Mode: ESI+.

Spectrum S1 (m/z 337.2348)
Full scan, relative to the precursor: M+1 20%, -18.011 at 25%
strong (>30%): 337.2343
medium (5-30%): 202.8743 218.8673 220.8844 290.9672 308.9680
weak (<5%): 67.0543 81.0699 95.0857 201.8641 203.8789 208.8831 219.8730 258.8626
Best ion formula, uncertain: C18H34NaO4+. Another ion of the same compound would help confirm this. tR 15.4 min. Energy setting: 32.

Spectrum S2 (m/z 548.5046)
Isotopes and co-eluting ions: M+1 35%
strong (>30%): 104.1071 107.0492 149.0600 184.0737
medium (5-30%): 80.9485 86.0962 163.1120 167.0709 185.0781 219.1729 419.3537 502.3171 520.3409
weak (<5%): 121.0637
Formula candidates: C35H66NO3+ 0.87. The first would be C35H65NO3 as [M+H]+. Assuming C35H66NO3+: main product ions: 419.3537 C27H47O3+, 167.0709 C9H11O3+, 163.1120 C11H15O+, 149.0600 C9H9O2+, 107.0492 C7H7O+, 104.1071 C5H14NO+, 86.0962 C5H12N+. tR 15.4 min. Energy setting: 32.

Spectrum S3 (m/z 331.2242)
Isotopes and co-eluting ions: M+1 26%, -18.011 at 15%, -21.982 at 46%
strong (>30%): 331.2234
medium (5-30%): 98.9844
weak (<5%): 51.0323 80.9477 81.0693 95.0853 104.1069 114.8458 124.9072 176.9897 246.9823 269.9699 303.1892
Best ion formula, uncertain: C19H32NaO3+. Another ion of the same compound would help confirm this. Estimated probability 0.62. tR 15.4 min. Energy setting: 32.
Peak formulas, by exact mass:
  81.0693 C6H9+
  95.0853 C7H11+
  331.2234 precursor

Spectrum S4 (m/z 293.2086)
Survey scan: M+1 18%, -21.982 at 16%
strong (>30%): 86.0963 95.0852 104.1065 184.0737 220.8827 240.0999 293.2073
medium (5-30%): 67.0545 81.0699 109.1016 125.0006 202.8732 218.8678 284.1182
Reads as inorganic or metal-containing ion. This scan alone may not settle the call. Estimated probability 0.78. tR 15.4 min. Energy setting: 32.

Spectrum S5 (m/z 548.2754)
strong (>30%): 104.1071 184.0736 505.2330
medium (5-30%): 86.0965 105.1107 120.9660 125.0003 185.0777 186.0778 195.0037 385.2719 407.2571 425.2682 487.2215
Best ion formula, uncertain: C27H44NNaO7P+. Estimated probability 0.82. The spectrum may be mixed. tR 15.5 min. Energy setting: 32.
Peak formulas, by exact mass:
  86.0965 C5H12N+
  104.1071 C5H14NO+
  195.0037 C3H9NaO6P+
  487.2215 C25H37NaO6P+ (C2H7NO lost)
  505.2330 C25H39NaO7P+ (C2H5N lost)

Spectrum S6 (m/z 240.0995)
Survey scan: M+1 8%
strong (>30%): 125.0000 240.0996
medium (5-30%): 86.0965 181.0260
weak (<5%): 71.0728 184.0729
[M]+ of C8H19NO5P; a weak lead is C[N+](C)(C)CCOP(=O)(O)OCCC=O or something close to it. Class: Organic phosphoric acids and derivatives. Estimated probability 0.50. tR 15.5 min. Energy setting: 32.
Peak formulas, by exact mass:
  86.0965 C5H12N+
  125.0000 C2H6O4P+
  181.0260 C5H10O5P+ (C3H9N lost)
  240.0996 precursor
Candidates, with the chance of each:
  Glycero-3-phosphocholine, C[N+](C)(C)CCOP(=O)([O-])OCC(O)CO as [M+H-H2O]+ (0.30)
  C[N+](C)(C)CCOP(=O)(O)OCCC=O as [M]+ (0.21)
  C[N+](C)(C)CCOP(=O)([O-])OCC1CO1 as [M+H]+ (0.06)
  2-oxopropyl 2-(trimethylazaniumyl)ethyl phosphate, CC(=O)COP(=O)([O-])OCC[N+](C)(C)C as [M]+ (0.06)
  other (0.37)

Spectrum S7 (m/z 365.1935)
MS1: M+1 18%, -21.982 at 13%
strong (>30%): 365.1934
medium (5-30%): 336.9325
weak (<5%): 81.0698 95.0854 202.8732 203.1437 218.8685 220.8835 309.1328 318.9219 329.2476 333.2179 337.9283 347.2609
Fragments with one fitting formula: 95.0854 C7H11+, 81.0698 C6H9+. tR 15.5 min. Energy setting: 32.

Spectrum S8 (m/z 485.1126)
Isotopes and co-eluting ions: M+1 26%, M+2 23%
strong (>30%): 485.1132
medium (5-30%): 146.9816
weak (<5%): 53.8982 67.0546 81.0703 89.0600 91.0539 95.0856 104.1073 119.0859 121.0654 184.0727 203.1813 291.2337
Fragments with one fitting formula: 121.0654 C8H9O+, 119.0859 C9H11+, 104.1073 C5H14NO+, 95.0856 C7H11+, 91.0539 C7H7+, 89.0600 C4H9O2+, 81.0703 C6H9+, 67.0546 C5H7+. tR 15.5 min. Energy setting: 32.

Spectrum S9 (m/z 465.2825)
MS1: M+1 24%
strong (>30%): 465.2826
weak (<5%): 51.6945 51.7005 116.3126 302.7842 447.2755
Best ion formula, uncertain: C24H42NaO7+. This scan alone may not settle the call. tR 15.5 min. Energy setting: 32.

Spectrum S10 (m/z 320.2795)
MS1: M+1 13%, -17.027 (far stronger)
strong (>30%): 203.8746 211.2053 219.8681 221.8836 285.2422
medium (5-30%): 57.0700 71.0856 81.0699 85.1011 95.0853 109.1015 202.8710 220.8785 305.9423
Likely the lipid MG 14:0 (C17H34O4, [M+NH4]+). Estimated probability 0.82. tR 15.5 min. Energy setting: 32.
Peak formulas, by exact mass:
  57.0700 C4H9+
  71.0856 C5H11+
  81.0699 C6H9+
  85.1011 C6H13+
  95.0853 C7H11+
  109.1015 C8H13+
  211.2053 C14H27O+
  285.2422 C17H33O3+ (H2O + NH3 lost)

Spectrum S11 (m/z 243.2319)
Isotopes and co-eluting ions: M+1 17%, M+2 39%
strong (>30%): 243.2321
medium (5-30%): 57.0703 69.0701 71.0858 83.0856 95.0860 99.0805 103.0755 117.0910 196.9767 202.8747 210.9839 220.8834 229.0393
Best ion formula, uncertain: C15H31O2+. This scan alone may not settle the call. Estimated probability 0.83. tR 15.5 min. Energy setting: 32.
Peak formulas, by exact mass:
  57.0703 C4H9+
  69.0701 C5H9+
  71.0858 C5H11+
  83.0856 C6H11+
  95.0860 C7H11+
  99.0805 C6H11O+
  103.0755 C5H11O2+
  117.0910 C6H13O2+
  243.2321 precursor
Candidates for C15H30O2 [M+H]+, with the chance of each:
  Methyl tetradecanoate, CCCCCCCCCCCCCC(=O)OC (0.18)
  other (0.82)

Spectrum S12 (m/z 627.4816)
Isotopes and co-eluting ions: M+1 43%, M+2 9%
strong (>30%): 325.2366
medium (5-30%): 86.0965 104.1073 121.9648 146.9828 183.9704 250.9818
Fragments with one fitting formula: 104.1073 C5H14NO+, 86.0965 C5H12N+. tR 15.5 min. Energy setting: 32.

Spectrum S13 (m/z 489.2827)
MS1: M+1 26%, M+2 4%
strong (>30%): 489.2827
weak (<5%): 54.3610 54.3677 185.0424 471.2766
Ion formula C26H42NaO7+; adduct and structure open. This scan alone may not settle the call. tR 15.5 min. Energy setting: 32.

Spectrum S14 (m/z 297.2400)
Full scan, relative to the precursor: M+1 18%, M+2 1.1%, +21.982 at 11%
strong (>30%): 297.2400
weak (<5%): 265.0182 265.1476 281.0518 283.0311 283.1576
Reads as siloxane background ion. This scan alone may not settle the call. Estimated probability 0.93. tR 15.6 min. Energy setting: 32.

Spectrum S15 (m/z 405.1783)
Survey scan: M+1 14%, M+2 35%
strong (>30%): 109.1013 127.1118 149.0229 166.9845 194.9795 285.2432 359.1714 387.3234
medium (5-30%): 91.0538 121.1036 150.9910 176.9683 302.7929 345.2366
Fragments with one fitting formula: 127.1118 C8H15O+, 109.1013 C8H13+, 91.0538 C7H7+. tR 15.6 min. Energy setting: 32.

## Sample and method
Organism: Homo sapiens
Instrument: Thermo Q Exactive HF-X Orbitrap
Study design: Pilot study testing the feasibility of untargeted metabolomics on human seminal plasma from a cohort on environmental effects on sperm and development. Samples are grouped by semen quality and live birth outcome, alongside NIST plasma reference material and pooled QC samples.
Material: NIST SRM 1950 blood plasma
Run type: standard
This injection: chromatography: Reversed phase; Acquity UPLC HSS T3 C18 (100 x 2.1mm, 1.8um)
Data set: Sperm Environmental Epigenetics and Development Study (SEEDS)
